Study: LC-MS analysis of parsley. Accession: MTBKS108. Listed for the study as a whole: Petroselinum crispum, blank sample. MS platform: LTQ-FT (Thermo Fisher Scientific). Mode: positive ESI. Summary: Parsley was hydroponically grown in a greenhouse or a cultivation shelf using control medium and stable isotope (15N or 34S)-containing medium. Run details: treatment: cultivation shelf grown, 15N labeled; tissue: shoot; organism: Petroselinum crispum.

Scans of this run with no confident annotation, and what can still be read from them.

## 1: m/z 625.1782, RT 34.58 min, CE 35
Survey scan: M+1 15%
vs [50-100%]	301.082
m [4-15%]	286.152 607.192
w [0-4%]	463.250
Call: Tentative composition C28H33O16+. A better scan would help confirm this. Much of the strong signal is not assigned to this ion.

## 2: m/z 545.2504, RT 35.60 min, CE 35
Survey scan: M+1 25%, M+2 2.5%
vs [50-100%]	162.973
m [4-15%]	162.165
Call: No confident formula. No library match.

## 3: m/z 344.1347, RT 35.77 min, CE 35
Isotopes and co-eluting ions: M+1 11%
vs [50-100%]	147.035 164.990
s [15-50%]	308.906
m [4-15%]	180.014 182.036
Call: Candidate ion formulas, none certain: C16H21ClF2N3O+ 0.33. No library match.

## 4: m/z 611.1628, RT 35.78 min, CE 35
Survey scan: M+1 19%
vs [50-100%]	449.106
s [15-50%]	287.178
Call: [M]+ of C27H31O16; a weak lead is Cyanidin-3,5-di-O-glucoside, [O-]c1cc(-c2[o+]c3cc(O)cc(OC4OC(CO)C(O)C(O)C4O)c3cc2OC2OC(CO)C(O)C(O)C2O)ccc1O or something close to it. A better scan would help confirm this.
Peak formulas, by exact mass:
- 287.178 C22H23+
- 449.106 C21H21O11+
Chance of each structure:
- Cyanidin-3,5-di-O-glucoside, [O-]c1cc(-c2[o+]c3cc(O)cc(OC4OC(CO)C(O)C(O)C4O)c3cc2OC2OC(CO)C(O)C(O)C2O)ccc1O as [M]+, p=0.16
- kaempferol 3,7-di-O-glucoside, O=c1c(OC2OC(CO)C(O)C(O)C2O)c(-c2ccc(O)cc2)oc2cc(OC3OC(CO)C(O)C(O)C3O)cc(O)c12 as [M+H]+, p=0.09
- Luteolin-7,3'-di-O-glucoside, O=c1cc(-c2ccc(O)c(OC3OC(CO)C(O)C(O)C3O)c2)oc2cc(OC3OC(CO)C(O)C(O)C3O)cc(O)c12 as [M+H]+, p=0.04
- not listed, p=0.71

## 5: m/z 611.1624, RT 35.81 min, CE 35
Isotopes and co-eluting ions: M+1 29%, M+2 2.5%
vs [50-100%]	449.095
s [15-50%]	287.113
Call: Composition C27H31O16+; not identified further. A better scan would help confirm this.

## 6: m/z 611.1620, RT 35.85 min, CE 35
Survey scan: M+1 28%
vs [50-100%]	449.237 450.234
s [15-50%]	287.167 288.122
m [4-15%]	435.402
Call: Tentative composition C27H31O16+. A better scan would help confirm this. Much of the strong signal is not assigned to this ion.

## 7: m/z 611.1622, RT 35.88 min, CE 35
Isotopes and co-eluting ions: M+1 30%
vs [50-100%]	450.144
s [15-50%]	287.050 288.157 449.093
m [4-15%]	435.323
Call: Composition C27H31O16+; not identified further. A better scan would help confirm this. Much of the strong signal is not assigned to this ion.

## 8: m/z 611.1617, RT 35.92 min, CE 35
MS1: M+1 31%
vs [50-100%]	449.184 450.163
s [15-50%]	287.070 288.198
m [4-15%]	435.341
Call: Tentative composition C27H31O16+. A better scan would help confirm this.

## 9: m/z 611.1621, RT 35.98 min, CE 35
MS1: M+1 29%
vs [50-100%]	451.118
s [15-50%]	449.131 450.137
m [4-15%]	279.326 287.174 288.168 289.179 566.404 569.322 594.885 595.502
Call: Tentative composition C27H31O16+. A better scan would help confirm this. Much of the strong signal is not assigned to this ion.

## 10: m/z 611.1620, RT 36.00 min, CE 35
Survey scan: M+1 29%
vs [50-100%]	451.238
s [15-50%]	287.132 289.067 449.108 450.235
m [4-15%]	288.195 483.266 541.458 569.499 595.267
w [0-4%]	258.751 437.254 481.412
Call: Tentative composition C27H31O16+. A better scan would help confirm this. Much of the strong signal is not assigned to this ion.

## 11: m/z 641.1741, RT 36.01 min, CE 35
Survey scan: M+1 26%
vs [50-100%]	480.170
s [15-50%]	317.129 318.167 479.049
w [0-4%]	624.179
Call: Candidate ion formulas, none certain: C32H30N2NaO11+ 0.27. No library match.

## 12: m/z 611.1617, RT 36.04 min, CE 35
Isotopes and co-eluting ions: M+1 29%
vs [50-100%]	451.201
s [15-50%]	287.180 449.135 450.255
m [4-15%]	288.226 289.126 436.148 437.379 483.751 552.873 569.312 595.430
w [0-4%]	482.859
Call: Tentative composition C27H31O16+. A better scan would help confirm this. Much of the strong signal is not assigned to this ion.

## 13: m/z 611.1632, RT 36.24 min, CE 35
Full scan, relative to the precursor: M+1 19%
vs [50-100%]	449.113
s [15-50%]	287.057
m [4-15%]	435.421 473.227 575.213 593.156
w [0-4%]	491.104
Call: Composition C27H31O16+; not identified further. A better scan would help confirm this.

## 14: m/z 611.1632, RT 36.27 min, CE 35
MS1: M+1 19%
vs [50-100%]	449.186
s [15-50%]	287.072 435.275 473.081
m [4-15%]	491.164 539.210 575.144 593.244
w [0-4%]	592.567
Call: Composition C27H31O16+; not identified further. A better scan would help confirm this. Much of the strong signal is not assigned to this ion.

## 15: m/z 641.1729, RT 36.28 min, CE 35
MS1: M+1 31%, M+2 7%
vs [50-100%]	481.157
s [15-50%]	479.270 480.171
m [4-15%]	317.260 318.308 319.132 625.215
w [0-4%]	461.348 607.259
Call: Tentative composition C28H33O17+. A better scan would help confirm this.

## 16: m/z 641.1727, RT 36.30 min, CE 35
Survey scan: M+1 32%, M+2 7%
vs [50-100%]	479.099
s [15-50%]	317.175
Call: Tentative composition C28H33O17+. A better scan would help confirm this.
Peak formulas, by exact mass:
- 317.175 C19H25O4+
- 479.099 C25H19O10+
Chance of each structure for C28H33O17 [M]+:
- Petunidin 3,5-O-diglucoside, COc1cc(-c2[o+]c3cc(O)cc(OC4OC(CO)C(O)C(O)C4O)c3cc2OC2OC(CO)C(O)C(O)C2O)cc(O)c1O, p=0.17
- not listed, p=0.83

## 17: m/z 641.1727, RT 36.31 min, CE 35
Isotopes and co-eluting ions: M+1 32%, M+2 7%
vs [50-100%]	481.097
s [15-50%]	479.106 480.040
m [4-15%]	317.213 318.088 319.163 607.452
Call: Tentative composition C28H33O17+. A better scan would help confirm this.
Peak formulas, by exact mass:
- 317.213 C20H29O3+
- 480.040 C16H16O17+•
- 481.097 C21H21O13+
Chance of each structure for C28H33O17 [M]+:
- Petunidin 3,5-O-diglucoside, COc1cc(-c2[o+]c3cc(O)cc(OC4OC(CO)C(O)C(O)C4O)c3cc2OC2OC(CO)C(O)C(O)C2O)cc(O)c1O, p=0.17
- not listed, p=0.83

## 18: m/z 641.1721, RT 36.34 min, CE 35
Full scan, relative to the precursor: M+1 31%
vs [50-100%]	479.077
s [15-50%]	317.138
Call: Tentative composition C28H33O17+. A better scan would help confirm this.

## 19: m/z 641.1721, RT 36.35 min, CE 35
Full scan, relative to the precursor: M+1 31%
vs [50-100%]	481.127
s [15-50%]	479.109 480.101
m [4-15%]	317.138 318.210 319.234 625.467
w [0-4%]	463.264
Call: Tentative composition C28H33O17+. A better scan would help confirm this. Much of the strong signal is not assigned to this ion.

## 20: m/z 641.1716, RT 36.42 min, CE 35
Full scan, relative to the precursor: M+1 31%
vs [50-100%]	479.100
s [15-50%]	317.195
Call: Tentative composition C28H33O17+. A better scan would help confirm this.

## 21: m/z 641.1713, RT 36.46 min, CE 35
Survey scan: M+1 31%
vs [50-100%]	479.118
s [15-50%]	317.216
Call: C28H33O17+; most likely C28H33O17 as [M]+. No structure assigned.
Peak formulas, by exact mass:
- 479.118 C22H23O12+
Chance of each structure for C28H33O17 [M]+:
- Petunidin 3,5-O-diglucoside, COc1cc(-c2[o+]c3cc(O)cc(OC4OC(CO)C(O)C(O)C4O)c3cc2OC2OC(CO)C(O)C(O)C2O)cc(O)c1O, p=0.29
- COc1cc(-c2[o+]c3cc(OC4OC(CO)C(O)C(O)C4O)cc(O)c3cc2OC2OC(CO)C(O)C(O)C2O)cc(O)c1O, p=0.07
- not listed, p=0.64

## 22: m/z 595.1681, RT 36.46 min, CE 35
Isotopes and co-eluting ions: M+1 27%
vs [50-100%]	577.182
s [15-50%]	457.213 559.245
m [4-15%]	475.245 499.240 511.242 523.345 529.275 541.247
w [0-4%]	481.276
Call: Tentative composition C27H31O15+. A better scan would help confirm this. Much of the strong signal is not assigned to this ion.
